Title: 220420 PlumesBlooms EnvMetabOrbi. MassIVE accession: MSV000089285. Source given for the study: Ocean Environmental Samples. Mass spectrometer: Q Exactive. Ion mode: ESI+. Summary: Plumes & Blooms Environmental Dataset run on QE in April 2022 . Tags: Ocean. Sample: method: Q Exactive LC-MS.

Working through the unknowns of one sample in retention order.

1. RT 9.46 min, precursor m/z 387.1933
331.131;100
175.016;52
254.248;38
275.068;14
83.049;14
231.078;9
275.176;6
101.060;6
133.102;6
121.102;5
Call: C21H27N2O5+; most likely C21H26N2O5 as [M+H]+. No structure assigned.

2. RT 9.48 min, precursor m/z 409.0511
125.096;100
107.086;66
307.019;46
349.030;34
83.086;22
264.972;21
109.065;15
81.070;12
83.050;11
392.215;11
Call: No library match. Ranked ion formulas (unconfirmed): C12H19NaO12P+, score 0.20. Mass differences fit C2H4O2 to 349.030. Small ions: 125.096 C8H13O+, 109.065 C7H9O+, 107.086 C8H11+, 83.086 C6H11+, 83.050 C5H7O+, 81.070 C6H9+.

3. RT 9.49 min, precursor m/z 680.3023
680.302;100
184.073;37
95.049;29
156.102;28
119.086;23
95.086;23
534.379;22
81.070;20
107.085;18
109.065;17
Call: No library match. Ranked ion formulas (unconfirmed): C44H42NO6+, score 0.26. Small ions: 156.102 C8H14NO2+, 119.086 C9H11+, 109.065 C7H9O+, 107.085 C8H11+, 95.086 C7H11+, 95.049 C6H7O+, 81.070 C6H9+.

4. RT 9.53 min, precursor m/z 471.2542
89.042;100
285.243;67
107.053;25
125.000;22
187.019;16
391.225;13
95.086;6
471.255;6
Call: Best ion formula, uncertain: C21H44O7PS+. (p = 0.54).
Peaks:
  89.042 = C4H9S+
  95.086 = C7H11+
  107.053 = C4H11OS+
  125.000 = C2H6O4P+
  285.243 = C17H33O3+
  391.225 = C19H36O6P+ loss of C2H8OS
  471.255 = C21H44O7PS+ (precursor)

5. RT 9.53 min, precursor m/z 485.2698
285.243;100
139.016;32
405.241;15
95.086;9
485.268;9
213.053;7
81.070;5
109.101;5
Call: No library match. Formula: undetermined. Small ions: 95.086 C7H11+, 81.070 C6H9+.

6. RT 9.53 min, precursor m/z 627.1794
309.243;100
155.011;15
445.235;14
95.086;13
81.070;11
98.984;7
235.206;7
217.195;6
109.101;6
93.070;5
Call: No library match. Formula: undetermined. Small ions: 109.101 C8H13+, 95.086 C7H11+, 93.070 C7H9+, 81.070 C6H9+.

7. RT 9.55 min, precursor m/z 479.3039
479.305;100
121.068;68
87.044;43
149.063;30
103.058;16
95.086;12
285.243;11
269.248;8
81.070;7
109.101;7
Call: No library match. Ranked ion formulas (unconfirmed): C24H47O7S+, score 0.83. Top candidate: [M+H]+ of C24H46O7S. If C24H47O7S+: assigned ions: 285.243 C17H33O3+, 269.248 C17H33O2+, 149.063 C6H13O2S+, 121.068 C5H13OS+, 109.101 C8H13+, 103.058 C5H11S+, 95.086 C7H11+, 87.044 C4H7O2+, 81.070 C6H9+.

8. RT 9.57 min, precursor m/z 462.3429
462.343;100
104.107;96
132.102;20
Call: [M+H]+ of C24H47NO7; a weak lead is LDGCC 14:0, CCCCCCCCCCCCCC(=O)OCC(O)COC(OCC[N+](C)(C)C)C(=O)[O-] or something close to it. (p = 0.63).
Peaks:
  104.107 = C5H14NO+
  132.102 = C6H14NO2+
  462.343 = C24H48NO7+ (precursor)
Possible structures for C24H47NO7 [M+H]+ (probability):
  0.63 LDGCC 14:0, CCCCCCCCCCCCCC(=O)OCC(O)COC(OCC[N+](C)(C)C)C(=O)[O-]
  0.37 not listed

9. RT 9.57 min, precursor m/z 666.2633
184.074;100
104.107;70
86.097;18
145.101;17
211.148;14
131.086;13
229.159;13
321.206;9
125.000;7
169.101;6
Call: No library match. Formula: undetermined. Small ions: 169.101 C13H13+, 145.101 C11H13+, 131.086 C10H11+, 104.107 C5H14NO+, 86.097 C5H12N+. Possible markers: 104.107 (choline).

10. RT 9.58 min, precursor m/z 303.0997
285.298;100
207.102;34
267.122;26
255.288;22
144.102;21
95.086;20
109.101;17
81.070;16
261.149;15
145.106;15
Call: The ion is C15H20KO4+. A better scan would help confirm this. Some main peaks are unassigned, so the spectrum may be mixed.

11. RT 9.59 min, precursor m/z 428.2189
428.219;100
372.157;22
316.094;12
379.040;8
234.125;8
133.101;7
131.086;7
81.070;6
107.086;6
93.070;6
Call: Reads as metal adduct ion. (p = 0.66)

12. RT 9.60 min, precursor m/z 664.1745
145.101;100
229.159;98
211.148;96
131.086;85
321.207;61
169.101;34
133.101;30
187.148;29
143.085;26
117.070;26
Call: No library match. Formula: undetermined. Small ions: 169.101 C13H13+, 145.101 C11H13+, 143.085 C11H11+, 133.101 C10H13+, 131.086 C10H11+, 117.070 C9H9+.

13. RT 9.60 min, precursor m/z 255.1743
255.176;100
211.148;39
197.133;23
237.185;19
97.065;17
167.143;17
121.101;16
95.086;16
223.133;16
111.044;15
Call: Best ion formula, uncertain: C18H23O+. (p = 0.89).
Peaks:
  95.086 = C7H11+
  97.065 = C6H9O+
  121.101 = C9H13+
  167.143 = C11H19O+ loss of C7H4
  197.133 = C15H17+ loss of C3H6O
  211.148 = C16H19+ loss of C2H4O
  255.176 = C18H23O+ (precursor)

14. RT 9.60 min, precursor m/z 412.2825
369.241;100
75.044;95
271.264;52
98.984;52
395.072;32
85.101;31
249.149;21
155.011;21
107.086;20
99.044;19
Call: Tentatively the lipid LPE O-14:0 (C19H42NO6P, [M+H]+). (p = 0.51).
Peaks:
  75.044 = C3H7O2+
  85.101 = C6H13+
  98.984 = H4O4P+
  99.044 = C5H7O2+
  107.086 = C8H11+
  155.011 = C3H8O5P+
  271.264 = C17H35O2+
  369.241 = C17H38O6P+ loss of C2H5N

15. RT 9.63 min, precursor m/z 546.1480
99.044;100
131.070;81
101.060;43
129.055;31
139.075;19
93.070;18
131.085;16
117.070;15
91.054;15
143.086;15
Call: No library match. Formula: undetermined. Small ions: 143.086 C11H11+, 139.075 C8H11O2+, 131.085 C10H11+, 131.070 C6H11O3+, 129.055 C6H9O3+, 117.070 C9H9+, 101.060 C5H9O2+, 99.044 C5H7O2+, 93.070 C7H9+, 91.054 C7H7+.

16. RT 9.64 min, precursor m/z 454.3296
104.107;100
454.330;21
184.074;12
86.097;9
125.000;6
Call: Likely the lipid LPC O-14:0 (C22H48NO6P, [M+H]+). (p = 0.80).
Peaks:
  86.097 = C5H12N+
  104.107 = C5H14NO+
  125.000 = C2H6O4P+
  184.074 = C5H15NO4P+
  454.330 = C22H49NO6P+ (precursor)

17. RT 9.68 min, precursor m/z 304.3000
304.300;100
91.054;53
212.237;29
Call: Benzododecinium, CCCCCCCCCCCC[N+](C)(C)Cc1ccccc1 or a close isomer (C21H38N, [M]+). (p = 0.97).
Peaks:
  91.054 = C7H7+
  212.237 = C14H30N+ loss of C7H8
  304.300 = C21H38N+ (precursor)
Possible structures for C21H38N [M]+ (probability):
  0.97 Benzododecinium, CCCCCCCCCCCC[N+](C)(C)Cc1ccccc1
  0.03 not listed

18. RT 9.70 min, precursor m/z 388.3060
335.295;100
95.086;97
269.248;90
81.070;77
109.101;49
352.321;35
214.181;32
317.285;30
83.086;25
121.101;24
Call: Best ion formula, uncertain: C21H42NO5+. (p = 0.88).
Peaks:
  81.070 = C6H9+
  83.086 = C6H11+
  95.086 = C7H11+
  109.101 = C8H13+
  121.101 = C9H13+
  214.181 = C12H24NO2+
  269.248 = C17H33O2+

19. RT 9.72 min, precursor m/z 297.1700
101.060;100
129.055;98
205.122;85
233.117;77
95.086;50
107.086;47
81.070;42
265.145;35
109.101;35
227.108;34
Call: C16H25O5+; most likely C16H24O5 as [M+H]+. No structure assigned. (p = 0.89).
Peaks:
  81.070 = C6H9+
  95.086 = C7H11+
  101.060 = C5H9O2+
  107.086 = C8H11+
  109.101 = C8H13+
  129.055 = C6H9O3+
  205.122 = C13H17O2+ loss of C3H8O3
  233.117 = C14H17O3+ loss of C2H8O2

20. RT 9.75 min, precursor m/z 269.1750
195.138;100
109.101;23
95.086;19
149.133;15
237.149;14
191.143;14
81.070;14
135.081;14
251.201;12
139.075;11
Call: C15H25O4+; most likely C15H24O4 as [M+H]+. No structure assigned. (p = 0.89).
Peaks:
  81.070 = C6H9+
  95.086 = C7H11+
  109.101 = C8H13+
  135.081 = C9H11O+
  139.075 = C8H11O2+
  149.133 = C11H17+
  191.143 = C13H19O+ loss of C2H6O3
  195.138 = C12H19O2+ loss of C3H6O2
  237.149 = C14H21O3+ loss of CH4O

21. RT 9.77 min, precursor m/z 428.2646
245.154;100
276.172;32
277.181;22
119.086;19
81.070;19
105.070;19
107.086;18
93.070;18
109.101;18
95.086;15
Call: Best ion formula, uncertain: C22H38NO7+. This ion alone may not settle the call. (p = 0.72).
Peaks:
  81.070 = C6H9+
  93.070 = C7H9+
  95.086 = C7H11+
  105.070 = C8H9+
  107.086 = C8H11+
  109.101 = C8H13+
  119.086 = C9H11+
  276.172 = C17H24O3+•
  277.181 = C17H25O3+

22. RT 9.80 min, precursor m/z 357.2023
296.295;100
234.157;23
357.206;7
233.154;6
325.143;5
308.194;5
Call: Best ion formula, uncertain: C17H29N2O6+. This spectrum alone may not be enough to confirm it. Some main peaks are unassigned, so the spectrum may be mixed.

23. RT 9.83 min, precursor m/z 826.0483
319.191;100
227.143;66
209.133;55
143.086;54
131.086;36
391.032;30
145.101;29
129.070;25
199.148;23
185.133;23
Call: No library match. Formula: undetermined. Small ions: 145.101 C11H13+, 143.086 C11H11+, 131.086 C10H11+, 129.070 C10H9+.

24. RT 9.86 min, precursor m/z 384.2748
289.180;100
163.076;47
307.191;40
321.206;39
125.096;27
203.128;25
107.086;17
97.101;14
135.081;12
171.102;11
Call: C21H38NO5+; most likely C21H34O5 as [M+NH4]+. No structure assigned. (p = 0.86).
Peaks:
  97.101 = C7H13+
  107.086 = C8H11+
  125.096 = C8H13O+
  135.081 = C9H11O+
  163.076 = C10H11O2+
  171.102 = C9H15O3+
  203.128 = C10H19O4+
  289.180 = C18H25O3+ loss of C3H13NO2
  307.191 = C18H27O4+ loss of C3H11NO
  321.206 = C19H29O4+ loss of C2H9NO

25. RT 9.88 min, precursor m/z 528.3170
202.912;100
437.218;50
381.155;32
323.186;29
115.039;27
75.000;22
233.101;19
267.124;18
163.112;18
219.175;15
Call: C27H46NO9+; most likely C27H42O9 as [M+NH4]+. No structure assigned. (p = 0.90).
Peaks:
  115.039 = C5H7O3+
  163.112 = C11H15O+
  219.175 = C15H23O+
  267.124 = C14H19O5+
  323.186 = C18H27O5+

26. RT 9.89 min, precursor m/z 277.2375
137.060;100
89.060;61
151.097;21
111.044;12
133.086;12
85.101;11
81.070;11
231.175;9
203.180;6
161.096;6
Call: C15H33O4+; most likely C15H32O4 as [M+H]+. No structure assigned. (p = 1.00).
Peaks:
  81.070 = C6H9+
  85.101 = C6H13+
  151.097 = C6H15O4+
Possible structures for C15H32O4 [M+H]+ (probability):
  0.44 2-[2-(2-nonoxyethoxy)ethoxy]ethanol, CCCCCCCCCOCCOCCOCCO
  0.56 not listed

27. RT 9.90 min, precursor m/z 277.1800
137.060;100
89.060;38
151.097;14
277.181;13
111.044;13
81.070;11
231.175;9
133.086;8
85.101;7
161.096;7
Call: The ion is C17H25O3+. A better scan would help confirm this. (p = 0.97).
Peaks:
  81.070 = C6H9+
  85.101 = C6H13+
  111.044 = C6H7O2+
  137.060 = C8H9O2+
  161.096 = C11H13O+
  231.175 = C16H23O+ loss of CH2O2
  277.181 = C17H25O3+ (precursor)

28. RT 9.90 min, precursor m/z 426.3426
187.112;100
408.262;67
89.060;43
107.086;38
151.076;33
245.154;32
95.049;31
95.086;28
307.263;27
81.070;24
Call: C21H48NO7+; most likely C21H44O7 as [M+NH4]+. No structure assigned. A better scan would help confirm this. (p = 0.88).
Peaks:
  81.070 = C6H9+
  89.060 = C4H9O2+
  95.049 = C6H7O+
  95.086 = C7H11+
  107.086 = C8H11+
  151.076 = C9H11O2+
  187.112 = C13H15O+
  307.263 = C20H35O2+
Possible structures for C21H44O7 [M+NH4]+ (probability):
  0.18 CCCCCCCCCOCCOCCOCCOCCOCCOCCO
  0.82 not listed

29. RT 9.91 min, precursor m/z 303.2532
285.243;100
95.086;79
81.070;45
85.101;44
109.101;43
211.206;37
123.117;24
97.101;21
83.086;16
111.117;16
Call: Tentatively the lipid MG 14:0 (C17H34O4, [M+H]+). (p = 0.63).
Peaks:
  81.070 = C6H9+
  83.086 = C6H11+
  85.101 = C6H13+
  95.086 = C7H11+
  97.101 = C7H13+
  109.101 = C8H13+
  111.117 = C8H15+
  123.117 = C9H15+
  211.206 = C14H27O+ loss of C3H8O3
  285.243 = C17H33O3+ loss of H2O

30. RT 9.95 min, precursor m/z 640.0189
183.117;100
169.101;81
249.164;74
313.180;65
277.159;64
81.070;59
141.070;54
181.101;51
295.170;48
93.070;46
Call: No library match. Formula: undetermined. Small ions: 169.101 C13H13+, 141.070 C11H9+, 93.070 C7H9+, 81.070 C6H9+.

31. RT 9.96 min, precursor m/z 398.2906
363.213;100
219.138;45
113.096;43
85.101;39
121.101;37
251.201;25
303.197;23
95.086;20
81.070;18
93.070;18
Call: C22H40NO5+; most likely C22H36O5 as [M+NH4]+. No structure assigned. A better scan would help confirm this. (p = 0.79).
Peaks:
  81.070 = C6H9+
  85.101 = C6H13+
  93.070 = C7H9+
  95.086 = C7H11+
  113.096 = C7H13O+
  121.101 = C9H13+
  251.201 = C16H27O2+

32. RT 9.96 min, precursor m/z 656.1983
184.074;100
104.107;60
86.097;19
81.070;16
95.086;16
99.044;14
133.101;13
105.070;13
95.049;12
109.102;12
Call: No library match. Ranked ion formulas (unconfirmed): C32H34NO14+, score 0.67. If C32H34NO14+: fragments: 133.101 C10H13+, 109.102 C8H13+, 105.070 C8H9+, 99.044 C5H7O2+, 95.086 C7H11+, 95.049 C6H7O+, 81.070 C6H9+.

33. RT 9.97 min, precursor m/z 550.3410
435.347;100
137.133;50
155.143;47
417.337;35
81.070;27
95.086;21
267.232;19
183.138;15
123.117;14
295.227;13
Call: C27H52NO8S+; most likely C27H48O8S as [M+NH4]+. No structure assigned. (p = 0.89).
Peaks:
  81.070 = C6H9+
  95.086 = C7H11+
  123.117 = C9H15+
  137.133 = C10H17+
  155.143 = C10H19O+
  183.138 = C11H19O2+
  267.232 = C17H31O2+
  295.227 = C18H31O3+

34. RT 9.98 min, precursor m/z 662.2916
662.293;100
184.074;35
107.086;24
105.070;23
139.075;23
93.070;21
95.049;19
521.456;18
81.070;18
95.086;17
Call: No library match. Formula: undetermined. Small ions: 139.075 C8H11O2+, 107.086 C8H11+, 105.070 C8H9+, 95.086 C7H11+, 95.049 C6H7O+, 93.070 C7H9+, 81.070 C6H9+.
